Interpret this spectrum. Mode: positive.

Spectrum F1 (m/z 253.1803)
- 79.0546 | 115 = C6H7+
- 81.0702 | 265 = C6H9+
- 93.0701 | 234 = C7H9+
- 95.0857 | 442 = C7H11+
- 97.0650 | 136 = C6H9O+
- 104.0709 | 265
- 107.0493 | 177 = C7H7O+
- 107.0857 | 244 = C8H11+
- 109.1016 | 291 = C8H13+
- 115.0755 | 163 = C6H11O2+
- 119.0857 | 169 = C9H11+
- 123.0804 | 107 = C8H11O+
- 133.1016 | 230 = C10H13+
- 135.1171 | 158 = C10H15+
- 136.0760 | 260
- 145.1015 | 119
- 147.1170 | 158 = C11H15+
- 149.0600 | 124
- 151.1122 | 124 = C10H15O+
- 173.1329 | 128 = C13H17+ loss of C2H8O3
- 175.1487 | 139 = C13H19+ loss of C2H6O3
- 182.0816 | 124
- 191.1433 | 156 = C13H19O+ loss of C2H6O2
- 217.1592 | 113 = C15H21O+ loss of 2 H2O
- 223.1699 | 154 = C14H23O2+ loss of CH2O
- 235.1324 | 125
- 235.1697 | 448 = C15H23O2+ loss of H2O
- 236.0380 | 999
Call: C15H25O3+; most likely C15H24O3 as [M+H]+. No structure assigned. Confidence 0.81. RT = 2.4 min

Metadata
Source: Mus musculus
Acquired on: Q Exactive
Preparation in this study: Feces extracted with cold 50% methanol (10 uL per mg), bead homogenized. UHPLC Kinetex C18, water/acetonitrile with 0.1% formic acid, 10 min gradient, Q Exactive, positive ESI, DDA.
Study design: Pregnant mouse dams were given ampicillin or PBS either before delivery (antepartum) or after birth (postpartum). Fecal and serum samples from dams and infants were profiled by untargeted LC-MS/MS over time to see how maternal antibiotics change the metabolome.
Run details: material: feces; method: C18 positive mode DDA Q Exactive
Study: Maternal Infant Mouse Antibiotics
